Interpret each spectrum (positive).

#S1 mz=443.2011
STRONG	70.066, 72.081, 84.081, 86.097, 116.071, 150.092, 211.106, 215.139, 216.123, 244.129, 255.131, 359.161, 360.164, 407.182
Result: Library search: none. Formula: undetermined. Mass differences fit 2 H2O to 407.182. By mass alone: 150.092 C9H12NO+, 116.071 C5H10NO2+, 86.097 C5H12N+, 84.081 C5H10N+, 72.081 C4H10N+, 70.066 C4H8N+. Often a marker: 86.097 (leucine or isoleucine immonium), 84.081 (lysine or pipecolate immonium), 70.066 (proline immonium); isomers are possible. Retention 43 s.

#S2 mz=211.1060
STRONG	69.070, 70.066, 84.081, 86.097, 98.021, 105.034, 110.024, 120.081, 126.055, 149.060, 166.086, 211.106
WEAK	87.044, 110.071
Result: Best ion formula, uncertain: C8H16N2NaO3+. (p = 0.53). Retention 40 s.
Annotated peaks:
- 69.070 = C5H9+
- 70.066 = C4H8N+
- 84.081 = C5H10N+
- 86.097 = C5H12N+
- 87.044 = C4H7O2+
- 98.021 = C2H5NNaO2+
- 105.034 = C7H5O+
- 110.024 = C5H4NO2+
- 126.055 = C6H8NO2+ (loss of C2H8NNaO)
- 211.106 = precursor

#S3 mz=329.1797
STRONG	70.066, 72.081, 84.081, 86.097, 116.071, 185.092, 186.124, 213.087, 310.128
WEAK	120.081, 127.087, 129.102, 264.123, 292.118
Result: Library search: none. Formula: undetermined. By mass alone: 116.071 C5H10NO2+, 86.097 C5H12N+, 84.081 C5H10N+, 72.081 C4H10N+, 70.066 C4H8N+. Often a marker: 86.097 (leucine or isoleucine immonium), 84.081 (lysine or pipecolate immonium), 70.066 (proline immonium); isomers are possible. Retention 42 s.

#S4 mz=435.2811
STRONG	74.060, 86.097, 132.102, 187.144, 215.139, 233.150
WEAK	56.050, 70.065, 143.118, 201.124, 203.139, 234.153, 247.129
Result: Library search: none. Ranked ion formulas (unconfirmed): C19H39N4O7+, score 0.31. By mass alone: 86.097 C5H12N+, 74.060 C3H8NO+, 70.065 C4H8N+, 56.050 C3H6N+. Often a marker: 86.097 (leucine or isoleucine immonium); isomers are possible. Retention 39 s.

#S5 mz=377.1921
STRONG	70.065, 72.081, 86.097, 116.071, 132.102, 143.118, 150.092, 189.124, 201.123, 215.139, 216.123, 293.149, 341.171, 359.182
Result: Best ion formula, uncertain: C16H29N2O8+. (p = 0.64). Retention 42 s.
Annotated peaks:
- 70.065 = C4H8N+
- 72.081 = C4H10N+
- 86.097 = C5H12N+
- 116.071 = C5H10NO2+
- 132.102 = C6H14NO2+
- 143.118 = C7H15N2O+
- 150.092 = C9H12NO+
- 189.124 = C8H17N2O3+
- 201.123 = C9H17N2O3+
- 215.139 = C10H19N2O3+
- 216.123 = C10H18NO4+
- 293.149 = C15H21N2O4+ (loss of CH8O4)
- 341.171 = C16H25N2O6+ (loss of 2 H2O)
- 359.182 = C16H27N2O7+ (loss of H2O)

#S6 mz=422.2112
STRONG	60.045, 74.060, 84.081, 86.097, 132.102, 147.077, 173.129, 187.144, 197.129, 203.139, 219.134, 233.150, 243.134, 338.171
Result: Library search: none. Ranked ion formulas (unconfirmed): C21H32N3O4S+, score 0.25. By mass alone: 147.077 C5H11N2O3+, 86.097 C5H12N+, 84.081 C5H10N+, 74.060 C3H8NO+, 60.045 C2H6NO+. Often a marker: 86.097 (leucine or isoleucine immonium), 84.081 (lysine or pipecolate immonium); isomers are possible. Retention 35 s.

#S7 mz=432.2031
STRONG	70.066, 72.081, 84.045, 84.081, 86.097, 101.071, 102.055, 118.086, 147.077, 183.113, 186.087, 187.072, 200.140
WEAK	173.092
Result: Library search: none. Formula: undetermined. By mass alone: 147.077 C5H11N2O3+, 118.086 C5H12NO2+, 102.055 C4H8NO2+, 101.071 C4H9N2O+, 86.097 C5H12N+, 84.081 C5H10N+, 84.045 C4H6NO+, 72.081 C4H10N+, 70.066 C4H8N+. Often a marker: 86.097 (leucine or isoleucine immonium), 84.081 (lysine or pipecolate immonium), 84.045 (glutamate or glutamine fragment); isomers are possible. Retention 33 s.

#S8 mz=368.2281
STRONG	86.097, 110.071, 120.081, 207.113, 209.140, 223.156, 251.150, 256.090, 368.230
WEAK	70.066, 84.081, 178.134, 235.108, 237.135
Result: Tentatively CC(C)CC(N)C(=O)NC(Cc1cnc[nH]1)C(=O)NC(C(=O)O)C(C)C or a related isomer (C17H29N5O4, [M+H]+). (p = 0.51). Retention 44 s.
Annotated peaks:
- 70.066 = C4H8N+
- 84.081 = C5H10N+
- 86.097 = C5H12N+
- 110.071 = C5H8N3+
- 178.134 = C10H16N3+
- 207.113 = C11H15N2O2+
- 209.140 = C10H17N4O+
- 223.156 = C11H19N4O+
- 235.108 = C12H15N2O3+
- 237.135 = C11H17N4O2+
- 251.150 = C12H19N4O2+
- 368.230 = precursor

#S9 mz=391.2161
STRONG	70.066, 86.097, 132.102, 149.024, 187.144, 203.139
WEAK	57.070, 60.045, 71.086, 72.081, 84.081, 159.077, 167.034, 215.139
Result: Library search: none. Formula: undetermined. By mass alone: 159.077 C6H11N2O3+, 86.097 C5H12N+, 84.081 C5H10N+, 72.081 C4H10N+, 71.086 C5H11+, 70.066 C4H8N+, 60.045 C2H6NO+, 57.070 C4H9+. Often a marker: 86.097 (leucine or isoleucine immonium), 70.066 (proline immonium); isomers are possible. Retention 44 s.

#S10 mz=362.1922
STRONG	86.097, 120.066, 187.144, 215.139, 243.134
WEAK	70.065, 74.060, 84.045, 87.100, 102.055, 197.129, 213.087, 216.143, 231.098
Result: Tentatively Leu-Thr-Glu, CC(C)CC(N)C(=O)NC(C(=O)NC(CCC(=O)O)C(=O)O)C(C)O or a related isomer (C15H27N3O7, [M+H]+). (p = 0.51). Retention 36 s.
Annotated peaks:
- 70.065 = C4H8N+
- 74.060 = C3H8NO+
- 84.045 = C4H6NO+
- 86.097 = C5H12N+
- 102.055 = C4H8NO2+
- 187.144 = C9H19N2O2+
- 197.129 = C10H17N2O2+
- 213.087 = C9H13N2O4+
- 215.139 = C10H19N2O3+
- 231.098 = C9H15N2O5+
- 243.134 = C11H19N2O4+
Candidates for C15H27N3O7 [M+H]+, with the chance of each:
- 9% Leu-Glu-Thr, CC(C)CC(N)C(=O)NC(CCC(=O)O)C(=O)NC(C(=O)O)C(C)O
- 5% Ile-Glu-Thr, CCC(C)C(N)C(=O)NC(CCC(=O)O)C(=O)NC(C(=O)O)C(C)O
- 4% Leu-Thr-Glu, CC(C)CC(N)C(=O)NC(C(=O)NC(CCC(=O)O)C(=O)O)C(C)O
- 82% other

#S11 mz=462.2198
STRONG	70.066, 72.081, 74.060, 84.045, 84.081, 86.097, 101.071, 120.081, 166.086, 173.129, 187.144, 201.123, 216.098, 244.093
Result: Best ion formula, uncertain: C18H32N5O9+. (p = 0.72). Retention 31 s.
Annotated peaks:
- 70.066 = C4H8N+
- 72.081 = C4H10N+
- 74.060 = C3H8NO+
- 84.045 = C4H6NO+
- 84.081 = C5H10N+
- 86.097 = C5H12N+
- 101.071 = C4H9N2O+
- 166.086 = C9H12NO2+
- 173.129 = C8H17N2O2+
- 187.144 = C9H19N2O2+
- 201.123 = C9H17N2O3+
- 216.098 = C8H14N3O4+
- 244.093 = C9H14N3O5+

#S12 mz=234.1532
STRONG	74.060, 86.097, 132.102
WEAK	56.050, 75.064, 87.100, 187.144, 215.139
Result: Tentatively Ile-Thr, CCC(C)C(N)C(=O)NC(C(=O)O)C(C)O or a related isomer (C10H20N2O4, [M+H]+). What was isolated is the M+1 isotope of that ion. (p = 0.50). Retention 44 s.

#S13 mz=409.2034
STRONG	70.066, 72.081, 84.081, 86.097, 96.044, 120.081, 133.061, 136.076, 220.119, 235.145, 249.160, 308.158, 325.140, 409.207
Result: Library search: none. Formula: undetermined. By mass alone: 86.097 C5H12N+, 84.081 C5H10N+, 72.081 C4H10N+, 70.066 C4H8N+. Often a marker: 86.097 (leucine or isoleucine immonium), 84.081 (lysine or pipecolate immonium), 70.066 (proline immonium); isomers are possible. Retention 37 s.

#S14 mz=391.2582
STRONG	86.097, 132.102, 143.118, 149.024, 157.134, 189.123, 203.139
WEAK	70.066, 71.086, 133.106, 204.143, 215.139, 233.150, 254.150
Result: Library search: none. Ranked ion formulas (unconfirmed): C22H35N2O4+, score 0.29. By mass alone: 86.097 C5H12N+, 71.086 C5H11+, 70.066 C4H8N+. Often a marker: 86.097 (leucine or isoleucine immonium); isomers are possible. Retention 40 s.

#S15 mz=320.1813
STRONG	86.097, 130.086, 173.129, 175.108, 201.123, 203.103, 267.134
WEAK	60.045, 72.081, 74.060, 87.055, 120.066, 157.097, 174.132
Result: C13H26N3O6+; most likely C13H25N3O6 as [M+H]+. No structure assigned. Likely class: Polypeptides. (p = 0.92). Retention 31 s.
Annotated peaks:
- 60.045 = C2H6NO+
- 72.081 = C4H10N+
- 74.060 = C3H8NO+
- 86.097 = C5H12N+
- 87.055 = C3H7N2O+
- 130.086 = C6H12NO2+
- 157.097 = C7H13N2O2+
- 173.129 = C8H17N2O2+
- 175.108 = C7H15N2O3+
- 201.123 = C9H17N2O3+
- 203.103 = C8H15N2O4+
- 267.134 = C13H19N2O4+ (loss of 2 H2O + NH3)
Candidates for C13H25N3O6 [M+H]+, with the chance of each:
- 30% Ser-Ile-Thr, CCC(C)C(NC(=O)C(N)CO)C(=O)NC(C(=O)O)C(C)O
- 7% Ser-Leu-Thr, CC(C)CC(NC(=O)C(N)CO)C(=O)NC(C(=O)O)C(C)O
- 63% other

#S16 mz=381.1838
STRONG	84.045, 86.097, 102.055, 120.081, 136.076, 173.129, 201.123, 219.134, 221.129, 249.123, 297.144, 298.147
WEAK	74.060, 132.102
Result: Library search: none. Ranked ion formulas (unconfirmed): C19H29N2O4S+, score 0.60. The first would be C19H28N2O4S as [M+H]+. If C19H29N2O4S+: main product ions: 297.144 C18H21N2S+, 249.123 C13H17N2O3+, 221.129 C12H17N2O2+, 219.134 C9H19N2O4+, 201.123 C9H17N2O3+, 173.129 C8H17N2O2+, 136.076 C8H10NO+, 132.102 C6H14NO2+, 102.055 C4H8NO2+, 86.097 C5H12N+, 84.045 C4H6NO+, 74.060 C3H8NO+. Retention 36 s.

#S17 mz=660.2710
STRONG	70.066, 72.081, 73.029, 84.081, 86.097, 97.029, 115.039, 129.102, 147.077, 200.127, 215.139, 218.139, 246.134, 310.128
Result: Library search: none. Formula: undetermined. By mass alone: 147.077 C5H11N2O3+, 129.102 C6H13N2O+, 115.039 C5H7O3+, 86.097 C5H12N+, 84.081 C5H10N+, 73.029 C3H5O2+, 72.081 C4H10N+, 70.066 C4H8N+. Often a marker: 86.097 (leucine or isoleucine immonium), 84.081 (lysine or pipecolate immonium), 70.066 (proline immonium); isomers are possible. Retention 32 s.

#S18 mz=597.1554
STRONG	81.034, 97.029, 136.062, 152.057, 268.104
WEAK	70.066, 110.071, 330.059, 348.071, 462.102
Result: Tentatively Nc1ncnc2c1ncn2C1OC(COP(=O)(O)OC2C(CO)OC(n3cnc4c(N)ncnc43)C2O)C(O)C1O or a related isomer (C20H25N10O10P, [M+H]+). Likely class: Purine nucleotides. (p = 0.52). Retention 31 s.
Annotated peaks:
- 70.066 = C4H8N+
- 81.034 = C5H5O+
- 97.029 = C5H5O2+
- 110.071 = C5H8N3+
- 136.062 = C5H6N5+
- 152.057 = C5H6N5O+
Candidates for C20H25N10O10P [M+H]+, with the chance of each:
- 32% Nc1ncnc2c1ncn2C1OC(COP(=O)(O)OC2C(CO)OC(n3cnc4c(N)ncnc43)C2O)C(O)C1O
- 10% Nc1ncnc2c1ncn2C1OC(COP(=O)(O)OC2C(O)C(CO)OC2n2cnc3c(N)ncnc32)C(O)C1O
- 4% Nc1ncnc2c1ncn2C1OC(COP(=O)(O)OCC2OC(n3cnc4c(N)ncnc43)C(O)C2O)C(O)C1O
- 4% COC1OC(n2cnc3c(N)ncnc32)C(O)C1OP(=O)(O)OCC1OC(n2cnc3c(N)ncnc32)C(O)C1O
- 50% other

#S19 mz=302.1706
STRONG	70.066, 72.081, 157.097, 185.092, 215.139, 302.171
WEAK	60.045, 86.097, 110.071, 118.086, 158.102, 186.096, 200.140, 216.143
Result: Likely Ser-Pro-Val, CC(C)C(NC(=O)C1CCCN1C(=O)C(N)CO)C(=O)O or a close isomer (C13H23N3O5, [M+H]+). (p = 0.72). Retention 32 s.
Annotated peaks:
- 60.045 = C2H6NO+
- 70.066 = C4H8N+
- 72.081 = C4H10N+
- 86.097 = C5H12N+
- 110.071 = C5H8N3+
- 118.086 = C5H12NO2+
- 157.097 = C7H13N2O2+
- 185.092 = C8H13N2O3+
- 200.140 = C9H18N3O2+
- 215.139 = C10H19N2O3+ (loss of C3H5NO2)
- 302.171 = precursor
Candidates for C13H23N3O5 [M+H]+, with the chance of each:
- 72% Ser-Pro-Val, CC(C)C(NC(=O)C1CCCN1C(=O)C(N)CO)C(=O)O
- 28% other

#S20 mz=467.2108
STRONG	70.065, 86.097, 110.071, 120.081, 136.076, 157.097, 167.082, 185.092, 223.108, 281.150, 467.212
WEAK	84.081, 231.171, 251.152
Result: C19H32N4NaO8+; most likely C19H32N4O8 as [M+Na]+. No structure assigned. Another ion of the same compound would help confirm this. (p = 0.76). Retention 43 s.
Annotated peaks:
- 70.065 = C4H8N+
- 84.081 = C5H10N+
- 86.097 = C5H12N+
- 110.071 = C5H8N3+
- 136.076 = C8H10NO+
- 157.097 = C7H13N2O2+
- 167.082 = C8H11N2O2+
- 185.092 = C8H13N2O3+
- 223.108 = C11H15N2O3+
- 231.171 = C11H23N2O3+
- 281.150 = C14H21N2O4+
- 467.212 = precursor

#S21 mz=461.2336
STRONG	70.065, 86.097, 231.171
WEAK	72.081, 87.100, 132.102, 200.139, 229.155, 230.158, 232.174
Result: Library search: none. Formula: undetermined. By mass alone: 86.097 C5H12N+, 72.081 C4H10N+, 70.065 C4H8N+. Often a marker: 86.097 (leucine or isoleucine immonium), 70.065 (proline immonium); isomers are possible. Retention 43 s.

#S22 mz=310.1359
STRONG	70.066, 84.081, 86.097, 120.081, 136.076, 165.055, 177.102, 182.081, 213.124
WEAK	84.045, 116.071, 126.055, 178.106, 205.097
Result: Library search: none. Formula: undetermined. By mass alone: 116.071 C5H10NO2+, 86.097 C5H12N+, 84.081 C5H10N+, 84.045 C4H6NO+, 70.066 C4H8N+. Often a marker: 86.097 (leucine or isoleucine immonium), 84.081 (lysine or pipecolate immonium), 70.066 (proline immonium); isomers are possible. Retention 39 s.

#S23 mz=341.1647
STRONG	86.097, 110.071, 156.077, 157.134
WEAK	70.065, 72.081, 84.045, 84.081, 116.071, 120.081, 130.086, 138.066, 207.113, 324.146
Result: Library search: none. Ranked ion formulas (unconfirmed): C15H25N4O3S+, score 0.14. By mass alone: 116.071 C5H10NO2+, 86.097 C5H12N+, 84.081 C5H10N+, 70.065 C4H8N+. Often a marker: 86.097 (leucine or isoleucine immonium); isomers are possible. Retention 41 s.

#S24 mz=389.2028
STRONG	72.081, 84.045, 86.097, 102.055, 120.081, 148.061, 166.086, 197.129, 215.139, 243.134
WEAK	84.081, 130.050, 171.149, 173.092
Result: Tentatively Leu-Glu-Gln, CC(C)CC(N)C(=O)NC(CCC(=O)O)C(=O)NC(CCC(N)=O)C(=O)O or a related isomer (C16H28N4O7, [M+H]+). (p = 0.51). Retention 33 s.
Annotated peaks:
- 72.081 = C4H10N+
- 84.045 = C4H6NO+
- 84.081 = C5H10N+
- 86.097 = C5H12N+
- 102.055 = C4H8NO2+
- 130.050 = C5H8NO3+
- 148.061 = C5H10NO4+
- 166.086 = C9H12NO2+
- 171.149 = C9H19N2O+
- 173.092 = C7H13N2O3+
- 197.129 = C10H17N2O2+
- 215.139 = C10H19N2O3+
- 243.134 = C11H19N2O4+

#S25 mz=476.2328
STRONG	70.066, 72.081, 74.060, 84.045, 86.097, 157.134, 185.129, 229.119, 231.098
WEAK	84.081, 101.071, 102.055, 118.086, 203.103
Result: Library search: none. Formula: undetermined. By mass alone: 118.086 C5H12NO2+, 102.055 C4H8NO2+, 101.071 C4H9N2O+, 86.097 C5H12N+, 84.081 C5H10N+, 84.045 C4H6NO+, 74.060 C3H8NO+, 72.081 C4H10N+, 70.066 C4H8N+. Often a marker: 86.097 (leucine or isoleucine immonium), 84.045 (glutamate or glutamine fragment), 70.066 (proline immonium); isomers are possible. Retention 38 s.

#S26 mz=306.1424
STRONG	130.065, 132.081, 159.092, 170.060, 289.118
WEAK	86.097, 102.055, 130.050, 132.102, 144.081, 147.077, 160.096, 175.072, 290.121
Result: C15H20N3O4+; most likely C15H19N3O4 as [M+H]+. No structure assigned. (p = 0.77). Retention 44 s.
Annotated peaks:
- 86.097 = C5H12N+
- 102.055 = C4H8NO2+
- 130.050 = C5H8NO3+
- 130.065 = C9H8N+
- 132.081 = C9H10N+
- 132.102 = C6H14NO2+
- 144.081 = C10H10N+
- 147.077 = C5H11N2O3+
- 159.092 = C10H11N2+
- 170.060 = C11H8NO+
- 175.072 = C6H11N2O4+
- 289.118 = C15H17N2O4+ (loss of NH3)

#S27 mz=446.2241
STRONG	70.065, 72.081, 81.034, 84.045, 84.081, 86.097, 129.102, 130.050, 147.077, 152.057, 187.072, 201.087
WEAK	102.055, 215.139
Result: C18H32N5O8+; most likely C18H31N5O8 as [M+H]+. No structure assigned. (p = 0.77). Retention 31 s.
Annotated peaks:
- 70.065 = C4H8N+
- 72.081 = C4H10N+
- 81.034 = C5H5O+
- 84.045 = C4H6NO+
- 84.081 = C5H10N+
- 86.097 = C5H12N+
- 102.055 = C4H8NO2+
- 129.102 = C6H13N2O+
- 130.050 = C5H8NO3+
- 147.077 = C5H11N2O3+
- 152.057 = C5H6N5O+
- 187.072 = C7H11N2O4+
- 201.087 = C8H13N2O4+
- 215.139 = C10H19N2O3+

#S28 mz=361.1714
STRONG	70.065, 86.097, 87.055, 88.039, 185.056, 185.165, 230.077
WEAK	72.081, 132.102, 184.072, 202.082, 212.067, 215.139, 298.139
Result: Tentatively Asn-Asp-Ile, CCC(C)C(NC(=O)C(CC(=O)O)NC(=O)C(N)CC(N)=O)C(=O)O or a related isomer (C14H24N4O7, [M+H]+). Likely class: Polypeptides. (p = 0.52). Retention 41 s.
Annotated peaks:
- 70.065 = C4H8N+
- 72.081 = C4H10N+
- 86.097 = C5H12N+
- 87.055 = C3H7N2O+
- 88.039 = C3H6NO2+
- 132.102 = C6H14NO2+
- 184.072 = C7H10N3O3+
- 185.056 = C7H9N2O4+
- 185.165 = C10H21N2O+
- 202.082 = C7H12N3O4+
- 212.067 = C8H10N3O4+
- 215.139 = C10H19N2O3+
- 230.077 = C8H12N3O5+
- 298.139 = C13H20N3O5+ (loss of CH5NO2)
Candidates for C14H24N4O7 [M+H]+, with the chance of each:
- 31% Asn-Asp-Ile, CCC(C)C(NC(=O)C(CC(=O)O)NC(=O)C(N)CC(N)=O)C(=O)O
- 6% Asn-Asp-Leu, CC(C)CC(NC(=O)C(CC(=O)O)NC(=O)C(N)CC(N)=O)C(=O)O
- 63% other

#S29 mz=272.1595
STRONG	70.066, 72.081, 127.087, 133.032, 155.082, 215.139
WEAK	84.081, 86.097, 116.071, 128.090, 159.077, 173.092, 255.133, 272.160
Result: Tentatively Gly-Pro-Val, CC(C)C(NC(=O)C1CCCN1C(=O)CN)C(=O)O or a related isomer (C12H21N3O4, [M+H]+). (p = 0.66). Retention 31 s.
Annotated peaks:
- 70.066 = C4H8N+
- 72.081 = C4H10N+
- 84.081 = C5H10N+
- 86.097 = C5H12N+
- 116.071 = C5H10NO2+
- 127.087 = C6H11N2O+
- 155.082 = C7H11N2O2+
- 159.077 = C6H11N2O3+
- 173.092 = C7H13N2O3+ (loss of C5H9NO)
- 215.139 = C10H19N2O3+ (loss of C2H3NO)
- 255.133 = C12H19N2O4+ (loss of NH3)
- 272.160 = precursor
Candidates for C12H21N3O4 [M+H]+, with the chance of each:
- 66% Gly-Pro-Val, CC(C)C(NC(=O)C1CCCN1C(=O)CN)C(=O)O
- 34% other

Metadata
Organism: Mus musculus
MS platform: Q Exactive
Study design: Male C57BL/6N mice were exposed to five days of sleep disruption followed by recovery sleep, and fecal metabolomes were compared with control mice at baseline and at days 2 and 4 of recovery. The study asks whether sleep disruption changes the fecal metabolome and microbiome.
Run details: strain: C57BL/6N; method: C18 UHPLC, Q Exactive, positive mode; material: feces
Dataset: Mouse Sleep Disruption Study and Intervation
